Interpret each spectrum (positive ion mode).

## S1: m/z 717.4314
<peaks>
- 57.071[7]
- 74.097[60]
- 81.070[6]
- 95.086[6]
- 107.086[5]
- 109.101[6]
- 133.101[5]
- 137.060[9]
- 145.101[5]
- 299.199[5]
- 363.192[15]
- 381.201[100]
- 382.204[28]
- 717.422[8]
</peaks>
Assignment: By mass alone: 109.101 C8H13+, 95.086 C7H11+, 81.070 C6H9+, 74.097 C4H12N+. Formula: undetermined. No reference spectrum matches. tR 409 s.

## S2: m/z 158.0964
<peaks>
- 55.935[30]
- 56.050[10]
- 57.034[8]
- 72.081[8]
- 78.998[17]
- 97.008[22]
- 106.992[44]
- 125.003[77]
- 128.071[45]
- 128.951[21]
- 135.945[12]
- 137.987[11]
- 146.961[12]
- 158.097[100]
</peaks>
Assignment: Formula: undetermined. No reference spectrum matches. tR 410 s.

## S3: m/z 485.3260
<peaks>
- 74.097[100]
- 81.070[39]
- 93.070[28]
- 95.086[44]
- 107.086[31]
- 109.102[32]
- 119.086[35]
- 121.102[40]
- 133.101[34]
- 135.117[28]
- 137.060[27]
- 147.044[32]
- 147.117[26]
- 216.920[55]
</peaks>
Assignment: Ion formula C30H45O5+; adduct and structure open. tR 411 s.
Peak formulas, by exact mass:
- 147.044: C9H7O2+
- 137.060: C8H9O2+
- 119.086: C9H11+
- 109.102: C8H13+
- 107.086: C8H11+
- 95.086: C7H11+
- 93.070: C7H9+
- 81.070: C6H9+

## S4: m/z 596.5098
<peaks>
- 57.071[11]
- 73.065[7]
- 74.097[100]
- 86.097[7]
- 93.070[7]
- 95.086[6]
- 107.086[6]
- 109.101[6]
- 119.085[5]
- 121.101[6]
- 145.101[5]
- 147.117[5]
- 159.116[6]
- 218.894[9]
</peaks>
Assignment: By mass alone: 119.085 C9H11+, 109.101 C8H13+, 107.086 C8H11+, 95.086 C7H11+, 93.070 C7H9+, 86.097 C5H12N+, 73.065 C4H9O+. Formula: undetermined. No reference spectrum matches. tR 411 s.

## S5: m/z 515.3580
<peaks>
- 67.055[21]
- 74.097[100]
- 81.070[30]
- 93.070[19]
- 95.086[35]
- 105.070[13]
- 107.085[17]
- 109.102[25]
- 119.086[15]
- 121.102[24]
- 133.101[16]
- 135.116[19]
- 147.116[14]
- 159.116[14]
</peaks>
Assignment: By mass alone: 119.086 C9H11+, 107.085 C8H11+, 105.070 C8H9+, 95.086 C7H11+, 93.070 C7H9+, 81.070 C6H9+, 67.055 C5H7+. Formula: undetermined. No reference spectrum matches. tR 411 s.

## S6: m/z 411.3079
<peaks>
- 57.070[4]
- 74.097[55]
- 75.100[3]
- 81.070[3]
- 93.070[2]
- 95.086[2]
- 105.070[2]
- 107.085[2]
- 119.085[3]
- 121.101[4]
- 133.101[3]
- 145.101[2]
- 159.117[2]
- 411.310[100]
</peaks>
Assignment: By mass alone: 119.085 C9H11+. Formula: undetermined. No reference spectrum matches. tR 412 s.

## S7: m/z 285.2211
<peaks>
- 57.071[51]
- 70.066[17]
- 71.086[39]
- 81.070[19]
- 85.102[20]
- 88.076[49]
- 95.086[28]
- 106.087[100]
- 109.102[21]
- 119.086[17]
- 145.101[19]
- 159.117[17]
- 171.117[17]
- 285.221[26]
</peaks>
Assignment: By mass alone: 171.117 C13H15+, 119.086 C9H11+, 95.086 C7H11+, 85.102 C6H13+, 81.070 C6H9+, 70.066 C4H8N+. Formula: undetermined. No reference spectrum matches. tR 414 s.

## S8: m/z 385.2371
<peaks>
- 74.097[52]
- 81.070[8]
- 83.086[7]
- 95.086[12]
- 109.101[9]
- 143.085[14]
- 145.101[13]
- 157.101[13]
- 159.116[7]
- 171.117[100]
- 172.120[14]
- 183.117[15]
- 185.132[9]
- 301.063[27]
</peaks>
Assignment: Ion C24H33O4+, likely [M+H]+ of C24H32O4; structure open. Likely class: Prenol lipids. tR 414 s.
Peak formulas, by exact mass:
- 185.132: C14H17+
- 183.117: C14H15+
- 171.117: C13H15+
- 157.101: C12H13+
- 143.085: C11H11+
- 109.101: C8H13+
- 95.086: C7H11+
- 83.086: C6H11+
- 81.070: C6H9+
Structure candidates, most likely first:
- 0.09 Abiesadine i, CC(C)(O)c1ccc2c(c1)CCC1C(C)(COC(=O)CCC(=O)O)CCCC21C as [M+H-H2O]+
- 0.03 C=C(C)c1ccc2c(c1)CCC1C(C)(COC(=O)CCC(=O)O)CCCC21C as [M+H]+ (in silico)
- 0.88 something else

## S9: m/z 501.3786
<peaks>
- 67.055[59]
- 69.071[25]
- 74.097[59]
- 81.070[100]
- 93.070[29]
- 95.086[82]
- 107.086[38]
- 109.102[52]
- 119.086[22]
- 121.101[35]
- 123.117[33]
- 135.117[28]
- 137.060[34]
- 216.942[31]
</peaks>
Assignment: By mass alone: 137.060 C8H9O2+, 119.086 C9H11+, 109.102 C8H13+, 107.086 C8H11+, 95.086 C7H11+, 93.070 C7H9+, 81.070 C6H9+. Formula: undetermined. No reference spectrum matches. tR 417 s.

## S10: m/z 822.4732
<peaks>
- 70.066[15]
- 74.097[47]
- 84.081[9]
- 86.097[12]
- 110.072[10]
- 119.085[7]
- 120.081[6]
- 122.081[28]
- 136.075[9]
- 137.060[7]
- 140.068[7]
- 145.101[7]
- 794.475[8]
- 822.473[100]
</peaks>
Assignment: By mass alone: 136.075 C8H10NO+, 122.081 C4H12NO3+, 120.081 C8H10N+, 119.085 C9H11+, 110.072 C5H8N3+, 86.097 C5H12N+, 84.081 C5H10N+, 74.097 C4H12N+, 70.066 C4H8N+. Formula: undetermined. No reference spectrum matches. tR 417 s.

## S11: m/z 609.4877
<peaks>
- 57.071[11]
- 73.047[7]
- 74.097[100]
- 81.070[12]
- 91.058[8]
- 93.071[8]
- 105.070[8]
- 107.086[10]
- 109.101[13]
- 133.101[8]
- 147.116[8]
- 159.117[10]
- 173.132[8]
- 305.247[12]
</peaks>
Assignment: Best ion formula, uncertain: C40H65O4+. Much of the strong signal is not assigned to this ion. tR 419 s.

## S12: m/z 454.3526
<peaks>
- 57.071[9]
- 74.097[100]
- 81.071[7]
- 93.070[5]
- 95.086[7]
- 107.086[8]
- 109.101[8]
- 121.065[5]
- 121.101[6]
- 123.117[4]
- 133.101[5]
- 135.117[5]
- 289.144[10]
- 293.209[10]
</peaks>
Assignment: Best ion formula, uncertain: C26H48NO5+. tR 419 s.
Peak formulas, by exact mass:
- 121.065: C8H9O+
- 109.101: C8H13+
- 107.086: C8H11+
- 95.086: C7H11+
- 93.070: C7H9+
- 81.071: C6H9+
- 74.097: C4H12N+
- 57.071: C4H9+

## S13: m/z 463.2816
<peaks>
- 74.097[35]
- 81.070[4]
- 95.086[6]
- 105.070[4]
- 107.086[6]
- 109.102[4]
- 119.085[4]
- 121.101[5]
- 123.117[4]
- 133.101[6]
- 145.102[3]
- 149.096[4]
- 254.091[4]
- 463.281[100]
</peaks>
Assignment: Ion formula C28H40NaO4+; adduct and structure open. This ion alone may not settle the call. tR 419 s.
Peak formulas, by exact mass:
- 463.281: C28H40NaO4+ (precursor)
- 254.091: C14H15NaO3+•
- 149.096: C10H13O+
- 119.085: C9H11+
- 109.102: C8H13+
- 107.086: C8H11+
- 105.070: C8H9+
- 95.086: C7H11+
- 81.070: C6H9+

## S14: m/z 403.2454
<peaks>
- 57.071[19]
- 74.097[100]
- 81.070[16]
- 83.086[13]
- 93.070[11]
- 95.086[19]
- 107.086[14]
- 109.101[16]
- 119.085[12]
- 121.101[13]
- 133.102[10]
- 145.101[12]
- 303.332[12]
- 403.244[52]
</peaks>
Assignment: Ion C22H36NaO5+, likely [M+Na]+ of C22H36O5; structure open. tR 420 s.
Peak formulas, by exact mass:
- 403.244: C22H36NaO5+ (precursor)
- 119.085: C9H11+
- 109.101: C8H13+
- 107.086: C8H11+
- 95.086: C7H11+
- 93.070: C7H9+
- 83.086: C6H11+
- 81.070: C6H9+
- 57.071: C4H9+

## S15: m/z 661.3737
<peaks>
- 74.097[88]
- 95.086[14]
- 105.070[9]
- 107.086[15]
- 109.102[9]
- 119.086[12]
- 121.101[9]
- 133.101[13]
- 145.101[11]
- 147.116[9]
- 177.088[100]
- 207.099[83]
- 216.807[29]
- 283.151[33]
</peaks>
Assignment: Best ion formula, uncertain: C40H53O8+. Much of the strong signal is not assigned to this ion. tR 420 s.

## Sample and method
Source given for the study: environmental samples
Mass spectrometer: Q Exactive HF
Preparation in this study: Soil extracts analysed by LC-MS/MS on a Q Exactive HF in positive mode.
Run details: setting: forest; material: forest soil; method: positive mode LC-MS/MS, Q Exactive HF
Project: Tuebingen Forest Soil Meta-Metabolome
MassIVE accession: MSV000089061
